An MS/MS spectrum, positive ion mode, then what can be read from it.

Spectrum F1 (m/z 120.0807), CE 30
strong (>30%): 120.0807 [precursor]
medium (5-30%): 102.0912 103.0541 [C8H7+]
weak (<5%): 74.0599 93.0698 [C7H9+]
Interpretation: Ion formula probably C8H10N+. (p = 0.67).
